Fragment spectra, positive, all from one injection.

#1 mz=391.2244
- <10%: 84.0456 [C4H6NO+]	96.0453 [C5H6NO+]	115.0561	118.0736	137.1002	149.0240 [C8H5O3+]	153.0934	155.0604 [C10H7N2+]	169.1240 [C10H17O2+]
- 10-50%: 91.0551 [C7H7+]	97.0653 [C6H9O+]	119.0859 [C9H11+]	144.0815 [C10H10N+]	145.0657 [C10H9O+]	162.0921 [C10H12NO+]
- >50%: 117.0711 [C9H9+]
-> Best ion formula, uncertain: C21H31N2O5+. Elutes at 7.2 min.

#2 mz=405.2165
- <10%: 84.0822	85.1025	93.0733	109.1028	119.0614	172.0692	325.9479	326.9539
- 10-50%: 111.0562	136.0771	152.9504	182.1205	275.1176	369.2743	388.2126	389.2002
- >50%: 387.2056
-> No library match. No confident formula. Low-mass fragments fit 136.0771 C8H10NO+, 119.0614 C7H7N2+, 111.0562 C5H7N2O+. Elutes at 7.2 min.

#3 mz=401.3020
- <10%: 100.0750	158.1544 [C9H20NO+]	401.3019 [precursor]
- 10-50%: 81.0710 [C6H9+]	95.0860 [C7H11+]	123.1171 [C9H15+]	139.1125 [C9H15O+]	152.9474	170.9579	226.1429	244.1552 [C12H22NO4+]	324.9485	349.2852	366.2831	367.2972	383.2909
- >50%: 102.0920 [C5H12NO+]	365.2807 [C21H37N2O3+]
-> Ion C21H41N2O5+, likely [M+H]+ of C21H40N2O5; structure open. Elutes at 7.3 min.

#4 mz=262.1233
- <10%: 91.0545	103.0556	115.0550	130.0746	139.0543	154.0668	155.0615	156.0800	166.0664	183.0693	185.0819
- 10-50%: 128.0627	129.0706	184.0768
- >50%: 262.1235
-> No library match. Candidate ion formulas, none certain: C18H16NO+ (score 0.91, explains 60%). The first would be C18H15NO as [M+H]+. Assuming C18H16NO+: fragment formulas: 184.0768 C12H10NO+, 166.0664 C12H8N+, 154.0668 C11H8N+, 139.0543 C11H7+, 129.0706 C10H9+, 115.0550 C9H7+, 103.0556 C8H7+, 91.0545 C7H7+. Losses from the precursor: C6H6 to 184.0768. Elutes at 7.3 min.

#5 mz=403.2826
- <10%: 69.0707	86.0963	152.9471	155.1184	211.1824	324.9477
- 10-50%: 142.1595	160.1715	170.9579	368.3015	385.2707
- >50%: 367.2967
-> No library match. No confident formula. Low-mass fragments fit 155.1184 C8H15N2O+, 142.1595 C9H20N+, 69.0707 C5H9+. Elutes at 7.4 min.

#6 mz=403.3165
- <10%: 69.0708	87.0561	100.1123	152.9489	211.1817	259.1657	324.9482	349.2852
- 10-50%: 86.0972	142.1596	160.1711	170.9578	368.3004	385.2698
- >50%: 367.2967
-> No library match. Candidate ion formulas, none certain: C21H43N2O5+ (score 0.20, explains 60%). Losses from the precursor: 2 H2O to 367.2967. Low-mass fragments fit 160.1711 C9H22NO+, 142.1596 C9H20N+, 86.0972 C5H12N+, 69.0708 C5H9+. Elutes at 7.4 min.

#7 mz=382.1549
- <10%: 165.0229	183.0519	251.1141
- 10-50%: 134.0465	194.0504 [C7H8N5S+]	382.1546 [precursor]
- >50%: 182.0504 [C6H8N5S+]	250.1125 [C10H20NO4S+]
-> [M+H]+ of C16H23N5O4S, probably CSc1nc(NCC=C(C)C)c2ncn(C3OC(CO)C(O)C3O)c2n1. Likely class: Purine nucleosides. Elutes at 7.4 min.
Chance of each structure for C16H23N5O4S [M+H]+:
  CSc1nc(NCC=C(C)C)c2ncn(C3OC(CO)C(O)C3O)c2n1 78%
  something else 22%

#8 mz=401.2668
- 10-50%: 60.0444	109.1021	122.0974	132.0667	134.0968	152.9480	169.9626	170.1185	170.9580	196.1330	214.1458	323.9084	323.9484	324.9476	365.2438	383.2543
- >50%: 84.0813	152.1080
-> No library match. Candidate ion formulas, none certain: C20H37N2O6+ (score 0.51, explains 56%). The first would be C20H36N2O6 as [M+H]+. Assuming C20H37N2O6+: assigned ions: 214.1458 C11H20NO3+, 170.1185 C9H16NO2+, 152.1080 C9H14NO+, 134.0968 C9H12N+, 132.0667 C5H10NO3+, 122.0974 C8H12N+, 109.1021 C8H13+, 84.0813 C5H10N+, 60.0444 C2H6NO+. Elutes at 7.5 min.

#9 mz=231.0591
- <10%: 145.0489
- 10-50%: 88.0222 [C3H6NS+]	89.0390 [C7H5+]	116.0502 [C8H6N+]
- >50%: 144.0454 [C9H6NO+]
-> [M+H]+ of C12H10N2OS; best candidate, uncertain: 3-(4,5-dihydro-1,3-thiazole-2-carbonyl)-1H-indole, O=C(C1=NCCS1)c1c[nH]c2ccccc12. Likely class: Indoles and derivatives. Elutes at 7.5 min.
Chance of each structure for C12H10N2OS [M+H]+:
  3-(4,5-dihydro-1,3-thiazole-2-carbonyl)-1H-indole, O=C(C1=NCCS1)c1c[nH]c2ccccc12 56%
  something else 44%

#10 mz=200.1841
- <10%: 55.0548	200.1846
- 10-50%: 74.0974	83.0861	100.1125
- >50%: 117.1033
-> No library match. No confident formula. Elutes at 7.5 min.

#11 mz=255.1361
- <10%: 80.9744 [H2O3P+]	152.9684	196.9567
- 10-50%: 116.9949	143.0105 [C2H8O5P+]
- >50%: 98.9847 [H4O4P+]
-> Best ion formula, uncertain: C10H24O5P+. Likely class: Organic phosphoric acids and derivatives. Elutes at 7.5 min.

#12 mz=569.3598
- <10%: 95.0495 [C6H7O+]	101.1164	121.0492	123.0814 [C8H11O+]	125.0619	151.0766 [C9H11O2+]
- 10-50%: 164.0721 [C9H10NO2+]
- >50%: 100.1129 [C6H14N+]	120.0452 [C7H6NO+]	569.3600 [precursor]
-> Best ion formula, uncertain: C33H49N2O6+. Elutes at 7.6 min.
Chance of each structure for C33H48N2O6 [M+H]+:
  CCOC12CC(OC)C3CC(C1C3OC)C13C(OC)CCC4(COC(=O)c5ccccc5N)CN(CC)C1C2CC43 10%
  something else 90%

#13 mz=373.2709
- <10%: 84.0817 [C5H10N+]	107.0866 [C8H11+]	111.0575	229.1570 [C11H21N2O3+]	356.2611
- 10-50%: 60.0448 [C2H6NO+]	81.0707 [C6H9+]	86.0606 [C4H8NO+]	104.0715 [C4H10NO2+]	109.1022 [C8H13+]	125.0971 [C8H13O+]	160.1334 [C8H18NO2+]	196.1335 [C11H18NO2+]	211.1448 [C11H19N2O2+]	214.1441 [C11H20NO3+]	338.2536	355.2592
- >50%: 337.2489
-> Ion C19H37N2O5+, likely [M+H]+ of C19H36N2O5; structure open. Likely class: Carboxylic acids and derivatives. Elutes at 7.6 min.

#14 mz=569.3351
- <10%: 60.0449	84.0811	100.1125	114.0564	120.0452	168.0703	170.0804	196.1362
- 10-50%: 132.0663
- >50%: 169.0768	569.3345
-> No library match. No confident formula. Low-mass fragments fit 132.0663 C5H10NO3+, 100.1125 C6H14N+. Elutes at 7.6 min.

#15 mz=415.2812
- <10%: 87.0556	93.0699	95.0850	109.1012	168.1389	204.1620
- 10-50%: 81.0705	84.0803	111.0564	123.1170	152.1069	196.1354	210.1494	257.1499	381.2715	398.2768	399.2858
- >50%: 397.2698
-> Ion C21H39N2O6+, likely [M+H]+ of C21H38N2O6; structure open. Elutes at 7.6 min.

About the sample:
Organism or sample type: Streptomyces sp. BRA-346
Instrument: ESI-qQTOF Impact II
Method: positive mode UPLC-MS/MS
Extract: ethyl acetate crude extract
Treatment: procaine
Dose: 100 uM
Title: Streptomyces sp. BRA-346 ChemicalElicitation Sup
